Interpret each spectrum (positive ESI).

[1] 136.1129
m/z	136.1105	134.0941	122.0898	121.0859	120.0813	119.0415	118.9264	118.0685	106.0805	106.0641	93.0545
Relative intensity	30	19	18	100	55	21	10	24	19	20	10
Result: Tentative composition C9H14N+. A better scan would help confirm this. Some main peaks are unassigned, so the spectrum may be mixed. It comes off at 5.9 min.

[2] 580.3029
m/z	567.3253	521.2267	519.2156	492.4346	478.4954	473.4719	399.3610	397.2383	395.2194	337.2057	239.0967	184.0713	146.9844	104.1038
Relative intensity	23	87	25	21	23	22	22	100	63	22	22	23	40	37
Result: Tentative composition C28H48NNaO8P+. This ion alone may not settle the call. Estimated probability 0.65. It comes off at 5.1 min.
Annotated peaks: m/z 521.2267 C25H39NaO8P+ (C3H9N lost); m/z 399.3610 C26H48NaO+; m/z 146.9844 C4H4O4P+

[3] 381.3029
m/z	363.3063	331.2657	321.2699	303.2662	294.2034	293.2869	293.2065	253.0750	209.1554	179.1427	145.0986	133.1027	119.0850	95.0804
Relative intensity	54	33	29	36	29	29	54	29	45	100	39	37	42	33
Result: Tentative composition C23H41O4+. A better scan would help confirm this. Some main peaks are unassigned, so the spectrum may be mixed. It comes off at 7.3 min.

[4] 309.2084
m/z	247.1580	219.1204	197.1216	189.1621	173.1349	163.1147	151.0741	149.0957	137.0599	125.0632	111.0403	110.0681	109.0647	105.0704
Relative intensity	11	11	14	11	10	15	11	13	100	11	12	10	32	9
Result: Tentative composition C18H29O4+. Estimated probability 0.69. It comes off at 6.9 min.
Candidates for C18H28O4 [M+H]+, with the chance of each: 5-O-Methylembelin, CCCCCCCCCCCC1=C(O)C(=O)C=C(OC)C1=O (0.24); 5-hydroxy-1-(4-hydroxy-3-methoxyphenyl)undecan-3-one, CCCCCCC(O)CC(=O)CCc1ccc(O)c(OC)c1 (0.04); other (0.72)
Annotated peaks: m/z 189.1621 C14H21+; m/z 151.0741 C9H11O2+; m/z 149.0957 C10H13O+; m/z 137.0599 C8H9O2+; m/z 109.0647 C7H9O+; m/z 105.0704 C8H9+

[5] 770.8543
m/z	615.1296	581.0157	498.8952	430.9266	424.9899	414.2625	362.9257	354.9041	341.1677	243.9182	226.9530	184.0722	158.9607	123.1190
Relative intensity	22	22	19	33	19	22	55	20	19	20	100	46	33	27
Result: Likely salt cluster ion: C11H7O18F6Na10+. A better scan would help confirm this. Estimated probability 0.88. It comes off at 9.7 min.

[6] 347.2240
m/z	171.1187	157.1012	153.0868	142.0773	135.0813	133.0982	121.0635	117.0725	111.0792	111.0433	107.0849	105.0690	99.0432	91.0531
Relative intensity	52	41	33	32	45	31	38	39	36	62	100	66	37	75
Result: Tentative composition C21H31O4+. Estimated probability 0.68. It comes off at 6.2 min.
Annotated peaks: m/z 171.1187 C13H15+; m/z 157.1012 C12H13+; m/z 135.0813 C9H11O+; m/z 121.0635 C8H9O+; m/z 111.0792 C7H11O+; m/z 111.0433 C6H7O2+; m/z 107.0849 C8H11+; m/z 105.0690 C8H9+; m/z 99.0432 C5H7O2+; m/z 91.0531 C7H7+

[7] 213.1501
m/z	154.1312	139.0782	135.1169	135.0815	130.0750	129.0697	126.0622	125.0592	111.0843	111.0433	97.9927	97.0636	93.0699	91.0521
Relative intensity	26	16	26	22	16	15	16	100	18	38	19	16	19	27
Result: Tentative composition C12H21O3+. Some main peaks are unassigned, so the spectrum may be mixed. It comes off at 5.8 min.

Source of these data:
Sample origin: Acropora yongei
Acquired on: maXis
Study design: Acropora yongei corals were examined for changes in platelet-activating factor (PAF) and related lipids under tissue growth, shading versus higher UV light, and competitive interactions.
Material: coral tissue extract
Method: C18 UPLC, positive ESI, maXis Q-TOF
Extract: 70% methanol
Title: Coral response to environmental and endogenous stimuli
